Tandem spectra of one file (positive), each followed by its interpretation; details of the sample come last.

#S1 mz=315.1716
81.0699[0.256] [C6H9+] 93.0700[0.284] [C7H9+] 95.0855[0.408] [C7H11+] 107.0856[0.243] [C8H11+] 109.1014[0.158] [C8H13+] 113.0961[0.165] [C7H13O+] 121.1013[0.190] [C9H13+] 135.1169[0.195] [C10H15+] 175.0155[1.000] [C8H8KO2+] 300.0630[0.161]
What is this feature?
Ion formula probably C18H28KO2+. This ion alone may not settle the call. Estimated probability 0.69. Eluted at 4.9 min.

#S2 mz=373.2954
81.0701[0.928] [C6H9+] 83.0857[0.547] [C6H11+] 93.0699[0.250] [C7H9+] 95.0856[1.000] [C7H11+] 97.1012[0.481] [C7H13+] 109.1012[0.633] [C8H13+] 123.1168[0.311] [C9H15+] 269.2671[0.262] 270.2702[0.507] 373.2953[0.890] [C21H41O5+ (precursor)]
Annotation?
Tentatively the lipid MG 18:1;O (C21H40O5, [M+H]+). Estimated probability 0.67. Eluted at 5.2 min.

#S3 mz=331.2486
81.0700[1.000] [C6H9+] 93.0699[0.992] [C7H9+] 95.0854[0.814] [C7H11+] 107.0855[0.895] [C8H11+] 119.0855[0.659] [C9H11+] 121.1012[0.690] [C9H13+] 133.1013[0.763] [C10H13+] 147.1171[0.736] [C11H15+] 161.0963[0.797] [C11H13O+] 203.1070[0.848]
Best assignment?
Likely formula C18H34O5 ([M+H]+, ion C18H35O5+). A better scan would help confirm this. Estimated probability 0.85. Eluted at 4.8 min.

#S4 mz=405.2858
81.0700[0.674] [C6H9+] 93.0699[0.765] [C7H9+] 95.0856[0.853] [C7H11+] 107.0855[0.769] [C8H11+] 119.0854[0.517] [C9H11+] 121.1014[0.596] [C9H13+] 125.0963[0.659] [C8H13O+] 133.1010[0.549] [C10H13+] 149.0960[0.597] [C10H13O+] 277.2161[1.000] [C18H29O2+]
What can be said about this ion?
Likely formula C21H40O7 ([M+H]+, ion C21H41O7+). Estimated probability 0.79. Eluted at 4.5 min.

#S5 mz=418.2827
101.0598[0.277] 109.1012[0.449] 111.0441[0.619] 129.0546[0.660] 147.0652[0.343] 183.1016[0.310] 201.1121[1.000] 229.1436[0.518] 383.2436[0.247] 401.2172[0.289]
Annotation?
By mass alone: 147.0652 C6H11O4+, 129.0546 C6H9O3+, 111.0441 C6H7O2+, 109.1012 C8H13+, 101.0598 C5H9O2+. Tentative formulas, best first: C20H41N3O4P+, score 0.08. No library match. Eluted at 5.0 min.

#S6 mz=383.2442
81.0701[0.112] [C6H9+] 83.0856[0.161] [C6H11+] 95.0855[0.144] [C7H11+] 107.0855[0.117] [C8H11+] 109.1012[1.000] [C8H13+] 111.0805[0.104] [C7H11O+] 119.0856[0.131] [C9H11+] 125.0960[0.135] [C8H13O+] 173.1176[0.154] [C9H17O3+] 383.2440[0.293] [C21H35O6+ (precursor)]
What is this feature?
Ion formula probably C21H35O6+. Estimated probability 0.73. Eluted at 5.0 min.

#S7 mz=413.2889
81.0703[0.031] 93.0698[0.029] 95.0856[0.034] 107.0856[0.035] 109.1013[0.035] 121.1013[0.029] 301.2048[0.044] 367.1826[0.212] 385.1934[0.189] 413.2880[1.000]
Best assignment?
By mass alone: 121.1013 C9H13+, 109.1013 C8H13+, 107.0856 C8H11+, 95.0856 C7H11+, 93.0698 C7H9+, 81.0703 C6H9+. No formula scored well. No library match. Eluted at 5.2 min.

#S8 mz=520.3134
89.0598[1.000] [C4H9O2+] 97.1012[0.417] [C7H13+] 121.1011[0.445] [C9H13+] 125.0961[0.492] [C8H13O+] 133.0859[0.375] [C6H13O3+] 149.0960[0.445] [C10H13O+] 189.1117[0.367] [C9H17O4+] 227.1279[0.823] [C12H19O4+] 423.3317[0.602] 485.2745[0.396] [C25H41O9+ (H2O + NH3 lost)]
What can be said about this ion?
Likely formula C25H42O10 ([M+NH4]+, ion C25H46NO10+). A better scan would help confirm this. Estimated probability 0.85. Eluted at 5.2 min.

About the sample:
Study organism: Homo sapiens
Instrument: Q Exactive
Extract: ethanol
Material: surface swab
Setting: house
Project: Homechem LCMS data
